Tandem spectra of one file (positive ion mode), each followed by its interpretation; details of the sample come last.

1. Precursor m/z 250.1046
(218.079, 100) C10H13NNaO3+ (loss of CH4O)
(250.105, 48) precursor
(174.089, 40) C9H13NNaO+ (loss of C2H4O3)
(84.081, 18) C5H10N+
(219.083, 12)
(233.154, 11)
(130.086, 10) C6H12NO2+
(161.096, 10) C11H13O+ (loss of H4NNaO3)
(187.148, 9)
(147.117, 8)
(135.080, 7) C9H11O+
(205.121, 7)
(191.107, 7)
(81.070, 7) C6H9+
(223.133, 6)
(177.091, 6) C11H13O2+ (loss of H4NNaO2)
(105.070, 6) C8H9+
(205.159, 6)
Result: Ion formula probably C11H17NNaO4+. (p = 0.80). Retention 160 s.

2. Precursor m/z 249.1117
(249.112, 100) precursor
(161.096, 78) C11H13O+ (loss of C3H4O3)
(189.091, 24) C12H13O2+ (loss of C2H4O2)
(105.070, 22) C8H9+
(231.139, 21)
(231.102, 20) C14H15O3+ (loss of H2O)
(159.081, 18) C11H11O+ (loss of C3H6O3)
(150.068, 17) C9H10O2+•
(185.133, 17)
(119.086, 16) C9H11+
(88.076, 15)
(165.091, 14) C10H13O2+ (loss of C4H4O2)
(202.135, 14)
(203.143, 14)
(226.046, 14)
(143.086, 13) C11H11+
(93.070, 13) C7H9+
(187.075, 13) C12H11O2+ (loss of C2H6O2)
Result: C14H17O4+; most likely C14H16O4 as [M+H]+. No structure assigned. (p = 0.70). Retention 152 s.

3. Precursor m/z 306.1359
(180.102, 100) C10H14NO2+
(306.136, 52) precursor
(164.071, 46) C9H10NO2+
(201.094, 39) C10H17O2S+
(288.127, 38) C13H22NO4S+ (loss of H2O)
(263.102, 27)
(95.086, 22) C7H11+
(124.076, 21) C7H10NO+
(173.107, 21)
(181.106, 19)
(228.106, 18) C11H18NO2S+ (loss of C2H6O3)
(166.086, 17) C9H12NO2+
(146.027, 17) C5H8NO2S+
(271.206, 16)
(182.081, 16) C9H12NO3+
(253.195, 14)
(192.110, 14)
(81.070, 14) C6H9+
Result: C13H24NO5S+; most likely C13H23NO5S as [M+H]+. No structure assigned. (p = 0.88). Retention 162 s.

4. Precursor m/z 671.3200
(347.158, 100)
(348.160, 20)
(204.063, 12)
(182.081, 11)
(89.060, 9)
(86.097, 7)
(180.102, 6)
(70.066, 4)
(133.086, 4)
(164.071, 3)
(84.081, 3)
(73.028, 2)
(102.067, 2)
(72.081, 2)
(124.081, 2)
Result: Fragments with one fitting formula: 89.060 C4H9O2+, 86.097 C5H12N+. No confident formula. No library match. Retention 160 s.

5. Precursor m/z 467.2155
(467.216, 100) precursor
(395.295, 11)
(413.306, 9)
(377.285, 6)
(109.101, 6) C8H13+
(396.298, 3)
(81.070, 3) C6H9+
(145.101, 3) C11H13+
(414.310, 3)
(107.086, 3) C8H11+
(431.317, 3)
(251.180, 3) C19H23+
(141.091, 2) C8H13O2+
(269.190, 2) C19H25O+
(95.086, 2) C7H11+
(378.289, 2)
(211.148, 2) C16H19+
(156.077, 2) C9H11NNa+
Result: Ion formula probably C24H32N2NaO6+. This ion alone may not settle the call. (p = 0.87). Retention 172 s.

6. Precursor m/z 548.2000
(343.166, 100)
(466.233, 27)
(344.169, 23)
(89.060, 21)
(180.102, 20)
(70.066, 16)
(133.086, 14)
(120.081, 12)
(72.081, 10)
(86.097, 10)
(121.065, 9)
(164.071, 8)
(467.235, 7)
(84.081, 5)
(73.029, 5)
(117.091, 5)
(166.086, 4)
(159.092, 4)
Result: Fragments with one fitting formula: 120.081 C8H10N+, 89.060 C4H9O2+, 86.097 C5H12N+, 72.081 C4H10N+, 70.066 C4H8N+. No confident formula. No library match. Retention 171 s.

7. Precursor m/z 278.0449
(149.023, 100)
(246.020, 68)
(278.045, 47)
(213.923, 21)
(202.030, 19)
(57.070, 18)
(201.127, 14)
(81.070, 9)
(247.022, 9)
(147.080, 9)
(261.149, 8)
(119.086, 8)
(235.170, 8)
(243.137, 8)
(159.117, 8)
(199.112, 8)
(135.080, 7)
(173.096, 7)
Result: Precursor loses CH4O to 246.020. Fragments with one fitting formula: 57.070 C4H9+. Formula candidates: C10H14Cl2N3O2+ (59% of fragment height). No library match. Retention 147 s.

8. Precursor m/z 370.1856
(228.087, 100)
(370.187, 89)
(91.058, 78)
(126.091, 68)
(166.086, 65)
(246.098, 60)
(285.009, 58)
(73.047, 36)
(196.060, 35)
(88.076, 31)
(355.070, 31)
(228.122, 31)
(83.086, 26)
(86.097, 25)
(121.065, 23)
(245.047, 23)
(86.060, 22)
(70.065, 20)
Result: Fragments with one fitting formula: 88.076 C4H10NO+, 86.097 C5H12N+, 86.060 C4H8NO+, 83.086 C6H11+, 70.065 C4H8N+. No confident formula. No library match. Retention 150 s.

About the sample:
Sample origin: Rattus norvegicus
Mass spectrometer: Q Exactive
Sample metadata: material: feces
Study: ONR RatStudy
Tags: Sleep Deprivation
